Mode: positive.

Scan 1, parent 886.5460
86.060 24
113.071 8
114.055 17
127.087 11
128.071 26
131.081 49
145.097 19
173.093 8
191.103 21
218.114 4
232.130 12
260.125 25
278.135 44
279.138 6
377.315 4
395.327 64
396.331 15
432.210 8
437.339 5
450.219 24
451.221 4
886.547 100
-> Small ions: 131.081 C5H11N2O2+, 127.087 C6H11N2O+, 114.055 C5H8NO2+, 113.071 C5H9N2O+, 86.060 C4H8NO+. RT 12.6 min.

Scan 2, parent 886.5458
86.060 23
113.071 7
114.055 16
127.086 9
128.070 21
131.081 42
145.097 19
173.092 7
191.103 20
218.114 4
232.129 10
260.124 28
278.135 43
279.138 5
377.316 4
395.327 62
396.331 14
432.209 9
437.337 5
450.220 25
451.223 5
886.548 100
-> Small ions: 131.081 C5H11N2O2+, 114.055 C5H8NO2+, 113.071 C5H9N2O+, 86.060 C4H8NO+. RT 12.6 min.

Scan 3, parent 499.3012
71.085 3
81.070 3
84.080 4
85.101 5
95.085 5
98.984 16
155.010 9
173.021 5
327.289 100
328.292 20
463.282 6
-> A weak lead: LPG 17:0, C23H47O9P, [M+H]+. RT 13.0 min.
Peak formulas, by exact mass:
85.101 = C6H13+
95.085 = C7H11+
98.984 = H4O4P+
155.010 = C3H8O5P+
173.021 = C3H10O6P+
327.289 = C20H39O3+
463.282 = C23H44O7P+ (loss of 2 H2O)

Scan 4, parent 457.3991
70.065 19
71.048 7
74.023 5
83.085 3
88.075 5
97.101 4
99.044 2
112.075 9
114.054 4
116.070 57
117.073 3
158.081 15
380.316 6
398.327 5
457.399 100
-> Small ions: 116.070 C5H10NO2+, 114.054 C5H8NO2+, 97.101 C7H13+, 88.075 C4H10NO+, 83.085 C6H11+, 74.023 C2H4NO2+, 70.065 C4H8N+. Candidate ion formulas, none certain: C26H53N2O4+ 0.44. RT 13.0 min.

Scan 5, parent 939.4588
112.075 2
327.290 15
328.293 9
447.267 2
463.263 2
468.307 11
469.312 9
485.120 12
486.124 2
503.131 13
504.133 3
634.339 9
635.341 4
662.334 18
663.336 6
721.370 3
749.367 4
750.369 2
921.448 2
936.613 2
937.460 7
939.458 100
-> Precursor loses H2O to 921.448. RT 13.1 min.

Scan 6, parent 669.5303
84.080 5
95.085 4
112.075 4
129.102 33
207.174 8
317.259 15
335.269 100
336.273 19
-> Best ion formula, uncertain: C40H69N4O4+. RT 13.1 min.
Peak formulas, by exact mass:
84.080 = C5H10N+
95.085 = C7H11+
129.102 = C6H13N2O+
207.174 = C14H23O+
317.259 = C20H33N2O+
335.269 = C20H35N2O2+

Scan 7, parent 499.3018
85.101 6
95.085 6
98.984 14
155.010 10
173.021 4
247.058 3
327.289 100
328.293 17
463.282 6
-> A weak lead: LPG 17:0, C23H47O9P, [M+H]+. RT 13.1 min.
Peak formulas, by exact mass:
85.101 = C6H13+
95.085 = C7H11+
98.984 = H4O4P+
155.010 = C3H8O5P+
173.021 = C3H10O6P+
327.289 = C20H39O3+
463.282 = C23H44O7P+ (loss of 2 H2O)

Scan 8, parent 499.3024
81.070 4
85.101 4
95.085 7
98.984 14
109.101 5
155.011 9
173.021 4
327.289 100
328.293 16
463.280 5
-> A weak lead: LPG 17:0, C23H47O9P, [M+H]+. RT 12.8 min.
Peak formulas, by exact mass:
95.085 = C7H11+
98.984 = H4O4P+
109.101 = C8H13+
155.011 = C3H8O5P+
173.021 = C3H10O6P+
327.289 = C20H39O3+
463.280 = C23H44O7P+ (loss of 2 H2O)

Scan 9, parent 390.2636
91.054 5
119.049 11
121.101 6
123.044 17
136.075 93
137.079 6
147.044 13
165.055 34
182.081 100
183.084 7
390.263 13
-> A weak lead: FA 14:1 amide of tyrosine, C23H35NO4, [M+H]+. RT 12.8 min.
Peak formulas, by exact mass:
91.054 = C7H7+
119.049 = C8H7O+
121.101 = C9H13+
123.044 = C7H7O2+
136.075 = C8H10NO+
147.044 = C9H7O2+
165.055 = C9H9O3+
182.081 = C9H12NO3+
390.263 = C23H36NO4+ precursor

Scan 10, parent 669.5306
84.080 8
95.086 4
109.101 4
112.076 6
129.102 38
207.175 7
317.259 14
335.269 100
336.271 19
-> Best ion formula, uncertain: C40H69N4O4+. Likely class: Carboxylic acids and derivatives. RT 13.1 min.
Peak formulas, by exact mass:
84.080 = C5H10N+
95.086 = C7H11+
109.101 = C8H13+
112.076 = C6H10NO+
129.102 = C6H13N2O+
207.175 = C14H23O+
317.259 = C20H33N2O+
335.269 = C20H35N2O2+

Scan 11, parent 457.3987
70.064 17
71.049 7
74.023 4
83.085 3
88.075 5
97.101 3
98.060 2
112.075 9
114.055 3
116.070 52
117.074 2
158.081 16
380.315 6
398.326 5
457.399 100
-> Precursor loses C3H9N to 398.326. Small ions: 116.070 C5H10NO2+, 114.055 C5H8NO2+, 97.101 C7H13+, 88.075 C4H10NO+, 83.085 C6H11+, 74.023 C2H4NO2+, 70.064 C4H8N+. Candidate ion formulas, none certain: C26H53N2O4+ 0.44. RT 13.0 min.

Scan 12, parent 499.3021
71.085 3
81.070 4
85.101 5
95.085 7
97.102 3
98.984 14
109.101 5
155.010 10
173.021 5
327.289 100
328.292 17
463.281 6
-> A weak lead: LPG 17:0, C23H47O9P, [M+H]+. RT 12.8 min.
Peak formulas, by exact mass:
81.070 = C6H9+
85.101 = C6H13+
95.085 = C7H11+
98.984 = H4O4P+
109.101 = C8H13+
155.010 = C3H8O5P+
173.021 = C3H10O6P+
327.289 = C20H39O3+
463.281 = C23H44O7P+ (loss of 2 H2O)

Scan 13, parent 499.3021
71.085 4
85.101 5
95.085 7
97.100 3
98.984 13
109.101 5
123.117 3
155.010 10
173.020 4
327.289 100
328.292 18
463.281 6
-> A weak lead: LPG 17:0, C23H47O9P, [M+H]+. RT 12.8 min.
Peak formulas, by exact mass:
71.085 = C5H11+
85.101 = C6H13+
95.085 = C7H11+
98.984 = H4O4P+
109.101 = C8H13+
155.010 = C3H8O5P+
173.020 = C3H10O6P+
327.289 = C20H39O3+
463.281 = C23H44O7P+ (loss of 2 H2O)

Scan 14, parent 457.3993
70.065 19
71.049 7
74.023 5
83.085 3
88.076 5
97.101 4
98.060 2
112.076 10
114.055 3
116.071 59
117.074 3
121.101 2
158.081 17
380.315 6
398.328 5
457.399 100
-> Small ions: 116.071 C5H10NO2+, 114.055 C5H8NO2+, 97.101 C7H13+, 88.076 C4H10NO+, 83.085 C6H11+, 74.023 C2H4NO2+, 70.065 C4H8N+. Candidate ion formulas, none certain: C26H53N2O4+ 0.40. RT 13.0 min.

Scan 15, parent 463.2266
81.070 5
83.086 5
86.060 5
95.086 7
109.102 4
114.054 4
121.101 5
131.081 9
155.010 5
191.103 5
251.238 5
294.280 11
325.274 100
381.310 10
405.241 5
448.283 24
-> Small ions: 131.081 C5H11N2O2+, 121.101 C9H13+, 95.086 C7H11+, 83.086 C6H11+, 81.070 C6H9+. RT 12.5 min.

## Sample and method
Species: Vibrio coralliilyticus
Acquired on: impact II
Run details: extract: dried (lyophilized) material; material: bacterial culture from coral isolate
Keywords: microbeMAAST, Burkholderia, Virbrio
